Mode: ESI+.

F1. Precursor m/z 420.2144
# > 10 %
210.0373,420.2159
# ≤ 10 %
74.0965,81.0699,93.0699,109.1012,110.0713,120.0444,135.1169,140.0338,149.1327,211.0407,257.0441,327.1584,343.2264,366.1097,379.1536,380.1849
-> Ion formula probably C24H31NNaO4+. Possibly formed in the source. Some main peaks are unassigned, so the spectrum may be mixed. It comes off at 6.4 min.

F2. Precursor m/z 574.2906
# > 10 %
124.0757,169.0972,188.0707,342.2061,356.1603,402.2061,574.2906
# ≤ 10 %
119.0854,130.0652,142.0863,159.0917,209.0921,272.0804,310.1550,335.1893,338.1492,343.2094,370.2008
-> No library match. Tentative formulas, best first: C33H40N3O6+ (89% of fragment height). Small ions: 169.0972 C8H13N2O2+, 159.0917 C10H11N2+, 142.0863 C7H12NO2+, 130.0652 C9H8N+, 124.0757 C7H10NO+, 119.0854 C9H11+. It comes off at 6.5 min.

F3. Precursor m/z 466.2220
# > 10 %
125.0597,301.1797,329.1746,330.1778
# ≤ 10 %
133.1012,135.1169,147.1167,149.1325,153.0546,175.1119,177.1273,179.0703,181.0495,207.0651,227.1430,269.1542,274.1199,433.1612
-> Ion formula probably C27H32NO6+. Estimated probability 0.84. It comes off at 6.4 min.
Peaks:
- m/z 125.0597 C7H9O2+
- m/z 135.1169 C10H15+
- m/z 147.1167 C11H15+
- m/z 149.1325 C11H17+
- m/z 153.0546 C8H9O3+
- m/z 179.0703 C10H11O3+
- m/z 181.0495 C9H9O4+
- m/z 207.0651 C11H11O4+
- m/z 301.1797 C19H25O3+
- m/z 329.1746 C20H25O4+

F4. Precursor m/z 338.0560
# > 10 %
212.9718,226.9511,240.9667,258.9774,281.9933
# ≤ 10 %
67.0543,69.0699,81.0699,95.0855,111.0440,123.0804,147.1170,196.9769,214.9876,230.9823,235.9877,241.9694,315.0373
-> Likely inorganic or metal-containing ion. Estimated probability 0.80. It comes off at 6.6 min.

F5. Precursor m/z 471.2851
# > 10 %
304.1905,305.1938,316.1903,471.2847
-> Ion formula probably C27H39N2O5+. This ion alone may not settle the call. Estimated probability 0.52. It comes off at 6.5 min.
Peaks:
- m/z 304.1905 C18H26NO3+
- m/z 316.1903 C19H26NO3+
- m/z 471.2847 C27H39N2O5+ precursor

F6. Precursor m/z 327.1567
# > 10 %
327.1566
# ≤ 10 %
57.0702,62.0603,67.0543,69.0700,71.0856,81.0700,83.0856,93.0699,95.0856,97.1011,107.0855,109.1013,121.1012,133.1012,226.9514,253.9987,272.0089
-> Ion formula probably C18H24NaO4+. Estimated probability 0.69. It comes off at 6.5 min.
Structure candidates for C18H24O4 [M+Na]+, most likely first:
- 9% C=C1CCC(C2CC(=O)OC2=O)C(=O)CCC2C1CC2(C)C
- 5% COc1cc2c(cc1O)C1(C)CCC(O)C(C)(C)C1CC2=O
- 86% other
Peaks:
- m/z 57.0702 C4H9+
- m/z 67.0543 C5H7+
- m/z 69.0700 C5H9+
- m/z 71.0856 C5H11+
- m/z 81.0700 C6H9+
- m/z 83.0856 C6H11+
- m/z 93.0699 C7H9+
- m/z 95.0856 C7H11+
- m/z 97.1011 C7H13+
- m/z 107.0855 C8H11+
- m/z 109.1013 C8H13+
- m/z 121.1012 C9H13+
- m/z 133.1012 C10H13+
- m/z 327.1566 C18H24NaO4+ precursor

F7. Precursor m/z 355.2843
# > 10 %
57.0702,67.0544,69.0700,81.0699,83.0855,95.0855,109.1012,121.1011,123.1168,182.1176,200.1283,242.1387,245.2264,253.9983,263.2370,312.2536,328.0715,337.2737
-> Ion C21H39O4+, likely [M+H]+ of C21H38O4; structure open. Estimated probability 0.92. It comes off at 6.6 min.
Peaks:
- m/z 57.0702 C4H9+
- m/z 67.0544 C5H7+
- m/z 69.0700 C5H9+
- m/z 81.0699 C6H9+
- m/z 83.0855 C6H11+
- m/z 95.0855 C7H11+
- m/z 109.1012 C8H13+
- m/z 121.1011 C9H13+
- m/z 123.1168 C9H15+
- m/z 245.2264 C18H29+
- m/z 263.2370 C18H31O+
- m/z 337.2737 C21H37O3+

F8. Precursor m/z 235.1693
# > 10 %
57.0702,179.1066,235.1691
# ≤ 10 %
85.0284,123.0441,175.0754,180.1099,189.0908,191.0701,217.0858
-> Likely 3,5-Ditert-butyl-4-hydroxybenzaldehyde, CC(C)(C)c1cc(C=O)cc(C(C)(C)C)c1O (C15H22O2, [M+H]+). Estimated probability 0.87. It comes off at 6.5 min.
Structure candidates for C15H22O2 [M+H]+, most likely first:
- 87% 3,5-Ditert-butyl-4-hydroxybenzaldehyde, CC(C)(C)c1cc(C=O)cc(C(C)(C)C)c1O
- 6% 3,5-Di-tert-butylsalicylaldehyde, CC(C)(C)c1cc(C=O)c(O)c(C(C)(C)C)c1
- 7% other
Peaks:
- m/z 57.0702 C4H9+ (piece *C(C)(C)C)
- m/z 85.0284 C4H5O2+
- m/z 123.0441 C7H7O2+
- m/z 179.1066 C11H15O2+ (piece *c1cc(C=O)cc(C(C)(C)C)c1O)
- m/z 235.1691 C15H23O2+ precursor

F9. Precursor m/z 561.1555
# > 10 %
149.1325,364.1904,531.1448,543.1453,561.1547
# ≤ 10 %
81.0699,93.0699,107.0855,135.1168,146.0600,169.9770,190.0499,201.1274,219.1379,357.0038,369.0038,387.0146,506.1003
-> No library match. Formula: undetermined. Mass differences fit H2O to 543.1453, CH2O to 531.1448. Small ions: 149.1325 C11H17+, 135.1168 C10H15+, 107.0855 C8H11+, 93.0699 C7H9+, 81.0699 C6H9+. It comes off at 6.5 min.

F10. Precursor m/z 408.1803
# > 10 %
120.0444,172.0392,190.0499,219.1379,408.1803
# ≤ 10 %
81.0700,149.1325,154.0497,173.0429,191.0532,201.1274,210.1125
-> Ion formula probably C24H26NO5+. Estimated probability 0.76. It comes off at 6.5 min.
Peaks:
- m/z 120.0444 C7H6NO+
- m/z 149.1325 C11H17+
- m/z 154.0497 C7H8NO3+
- m/z 172.0392 C10H6NO2+
- m/z 190.0499 C10H8NO3+
- m/z 219.1379 C14H19O2+
- m/z 408.1803 C24H26NO5+ precursor

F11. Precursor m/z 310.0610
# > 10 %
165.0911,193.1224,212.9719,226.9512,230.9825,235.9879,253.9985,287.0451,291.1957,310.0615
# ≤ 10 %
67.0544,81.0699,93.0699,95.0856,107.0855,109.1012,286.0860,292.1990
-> Likely inorganic or metal-containing ion. Estimated probability 0.80. It comes off at 6.4 min.

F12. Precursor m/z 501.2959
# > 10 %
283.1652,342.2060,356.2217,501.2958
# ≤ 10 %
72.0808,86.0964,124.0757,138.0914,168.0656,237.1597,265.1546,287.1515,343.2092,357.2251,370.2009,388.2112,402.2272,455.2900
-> Ion formula probably C24H47NaO7P+. This ion alone may not settle the call. It comes off at 6.5 min.

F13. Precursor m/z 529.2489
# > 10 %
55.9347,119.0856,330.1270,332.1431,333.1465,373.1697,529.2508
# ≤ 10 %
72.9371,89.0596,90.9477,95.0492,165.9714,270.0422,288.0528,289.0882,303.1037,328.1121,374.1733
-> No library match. Formula: undetermined. Small ions: 119.0856 C9H11+, 95.0492 C6H7O+. It comes off at 6.5 min.

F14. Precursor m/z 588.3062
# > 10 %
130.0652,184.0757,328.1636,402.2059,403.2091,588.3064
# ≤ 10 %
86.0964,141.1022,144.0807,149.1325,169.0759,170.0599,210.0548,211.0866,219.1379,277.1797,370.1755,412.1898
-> Ion formula probably C34H42N3O6+. Estimated probability 0.65. It comes off at 6.6 min.
Peaks:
- m/z 130.0652 C9H8N+
- m/z 144.0807 C10H10N+
- m/z 149.1325 C11H17+
- m/z 169.0759 C11H9N2+
- m/z 184.0757 C12H10NO+
- m/z 219.1379 C14H19O2+
- m/z 277.1797 C17H25O3+
- m/z 328.1636 C15H24N2O6+•
- m/z 402.2059 C26H28NO3+
- m/z 588.3064 C34H42N3O6+ precursor

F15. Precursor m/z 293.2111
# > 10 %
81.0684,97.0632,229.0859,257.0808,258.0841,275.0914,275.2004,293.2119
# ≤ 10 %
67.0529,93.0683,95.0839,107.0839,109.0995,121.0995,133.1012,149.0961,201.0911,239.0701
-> Ion formula C18H29O3+; adduct and structure open. A better scan would help confirm this. Some main peaks are unassigned, so the spectrum may be mixed. It comes off at 6.5 min.

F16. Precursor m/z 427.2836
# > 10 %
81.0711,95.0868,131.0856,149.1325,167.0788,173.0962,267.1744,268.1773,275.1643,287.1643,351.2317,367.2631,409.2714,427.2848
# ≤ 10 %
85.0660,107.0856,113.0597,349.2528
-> Ion C27H39O4+, likely [M+H]+ of C27H38O4; structure open. Estimated probability 0.82. It comes off at 6.5 min.
Peaks:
- m/z 107.0856 C8H11+
- m/z 113.0597 C6H9O2+
- m/z 131.0856 C10H11+
- m/z 149.1325 C11H17+
- m/z 173.0962 C12H13O+
- m/z 267.1744 C19H23O+
- m/z 275.1643 C17H23O3+
- m/z 287.1643 C18H23O3+
- m/z 349.2528 C25H33O+
- m/z 351.2317 C24H31O2+
- m/z 367.2631 C25H35O2+
- m/z 427.2848 C27H39O4+ precursor

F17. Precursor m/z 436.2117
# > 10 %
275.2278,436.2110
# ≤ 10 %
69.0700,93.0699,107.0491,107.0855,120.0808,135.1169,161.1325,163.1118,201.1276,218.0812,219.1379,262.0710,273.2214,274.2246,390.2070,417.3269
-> Ion formula C26H30NO5+; adduct and structure open. A better scan would help confirm this. Estimated probability 0.92. It comes off at 6.5 min.
Peaks:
- m/z 69.0700 C5H9+
- m/z 93.0699 C7H9+
- m/z 107.0491 C7H7O+
- m/z 107.0855 C8H11+
- m/z 120.0808 C8H10N+
- m/z 135.1169 C10H15+
- m/z 161.1325 C12H17+
- m/z 163.1118 C11H15O+
- m/z 201.1276 C14H17O+
- m/z 218.0812 C12H12NO3+
- m/z 219.1379 C14H19O2+
- m/z 262.0710 C13H12NO5+
- m/z 390.2070 C25H28NO3+
- m/z 436.2110 C26H30NO5+ precursor

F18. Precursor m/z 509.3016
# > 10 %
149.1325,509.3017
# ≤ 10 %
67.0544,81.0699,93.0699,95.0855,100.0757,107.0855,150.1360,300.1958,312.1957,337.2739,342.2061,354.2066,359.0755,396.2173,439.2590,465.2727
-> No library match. Tentative formulas, best first: C30H41N2O5+ (89% of fragment height). Small ions: 149.1325 C11H17+, 107.0855 C8H11+, 100.0757 C5H10NO+, 95.0855 C7H11+, 93.0699 C7H9+, 81.0699 C6H9+, 67.0544 C5H7+. It comes off at 6.5 min.

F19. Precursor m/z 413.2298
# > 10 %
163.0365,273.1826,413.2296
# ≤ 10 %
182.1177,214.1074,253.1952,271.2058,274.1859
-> Tentatively Tricycloalternarene D, CC(=O)COC(C)CCCC(C)C1=CCC2(C)OC3=C(CC12)C(=O)C(O)CC3 or a related isomer (C23H34O5, [M+Na]+). Estimated probability 0.51. It comes off at 6.6 min.
Structure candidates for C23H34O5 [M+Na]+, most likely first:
- 42% Tricycloalternarene D, CC(=O)COC(C)CCCC(C)C1=CCC2(C)OC3=C(CC12)C(=O)C(O)CC3
- 10% CC(=O)OCC(C)CCCC(C)C1=CCC2(C)OC3=C(CC12)C(=O)C(O)CC3
- 48% other
Peaks:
- m/z 163.0365 C7H8NaO3+
- m/z 253.1952 C19H25+
- m/z 271.2058 C19H27O+
- m/z 273.1826 C16H26NaO2+
- m/z 413.2296 C23H34NaO5+ precursor

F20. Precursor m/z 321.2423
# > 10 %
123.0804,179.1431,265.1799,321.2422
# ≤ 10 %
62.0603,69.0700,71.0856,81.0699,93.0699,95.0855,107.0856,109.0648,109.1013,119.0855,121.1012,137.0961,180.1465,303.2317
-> Tentatively the lipid FA 20:4;O (C20H32O3, [M+H]+). Estimated probability 0.53. It comes off at 6.6 min.
Peaks:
- m/z 69.0700 C5H9+
- m/z 71.0856 C5H11+
- m/z 81.0699 C6H9+
- m/z 93.0699 C7H9+
- m/z 95.0855 C7H11+
- m/z 107.0856 C8H11+
- m/z 109.0648 C7H9O+
- m/z 109.1013 C8H13+
- m/z 119.0855 C9H11+
- m/z 121.1012 C9H13+
- m/z 123.0804 C8H11O+
- m/z 137.0961 C9H13O+
- m/z 179.1431 C12H19O+
- m/z 265.1799 C16H25O3+
- m/z 303.2317 C20H31O2+
- m/z 321.2422 C20H33O3+ precursor

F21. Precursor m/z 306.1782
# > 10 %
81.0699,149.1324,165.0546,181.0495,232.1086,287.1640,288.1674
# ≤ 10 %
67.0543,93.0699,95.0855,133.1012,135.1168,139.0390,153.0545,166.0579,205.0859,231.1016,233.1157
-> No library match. Formula: undetermined. Small ions: 149.1324 C11H17+, 139.0390 C7H7O3+, 135.1168 C10H15+, 133.1012 C10H13+, 95.0855 C7H11+, 93.0699 C7H9+, 81.0699 C6H9+, 67.0543 C5H7+. It comes off at 6.5 min.

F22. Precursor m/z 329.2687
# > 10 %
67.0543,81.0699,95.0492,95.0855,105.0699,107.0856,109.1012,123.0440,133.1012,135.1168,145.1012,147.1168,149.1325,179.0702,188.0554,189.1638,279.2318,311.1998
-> Tentatively the lipid FA 19:1;O2 (C19H36O4, [M+H]+). Estimated probability 0.50. It comes off at 6.5 min.
Peaks:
- m/z 67.0543 C5H7+
- m/z 81.0699 C6H9+
- m/z 95.0492 C6H7O+
- m/z 95.0855 C7H11+
- m/z 105.0699 C8H9+
- m/z 107.0856 C8H11+
- m/z 109.1012 C8H13+
- m/z 123.0440 C7H7O2+
- m/z 133.1012 C10H13+
- m/z 135.1168 C10H15+
- m/z 145.1012 C11H13+
- m/z 147.1168 C11H15+
- m/z 149.1325 C11H17+
- m/z 279.2318 C18H31O2+

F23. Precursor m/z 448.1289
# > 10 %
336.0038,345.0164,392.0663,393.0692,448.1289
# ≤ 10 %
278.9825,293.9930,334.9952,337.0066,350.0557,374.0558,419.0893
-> Likely metal adduct ion. Estimated probability 0.50. It comes off at 6.6 min.

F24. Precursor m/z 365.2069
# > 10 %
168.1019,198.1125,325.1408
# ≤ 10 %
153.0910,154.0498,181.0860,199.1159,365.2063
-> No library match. Tentative formulas, best first: C19H29N2O5+ (77% of fragment height). If right, neutral C19H28N2O5, [M+H]+. If C19H29N2O5+: peaks explained: 198.1125 C10H16NO3+, 168.1019 C9H14NO2+, 153.0910 C9H13O2+. It comes off at 6.5 min.

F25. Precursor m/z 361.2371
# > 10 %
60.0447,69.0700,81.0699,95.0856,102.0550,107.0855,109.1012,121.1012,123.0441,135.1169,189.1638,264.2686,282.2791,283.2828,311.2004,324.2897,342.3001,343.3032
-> Ion C22H33O4+, likely [M+H]+ of C22H32O4; structure open. It comes off at 6.6 min.

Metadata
Source: Alternaria
Instrument: Q Exactive
This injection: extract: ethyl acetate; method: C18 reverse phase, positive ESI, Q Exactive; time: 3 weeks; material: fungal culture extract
Project: Chemical and Genetic Fungal Diversity
Accession: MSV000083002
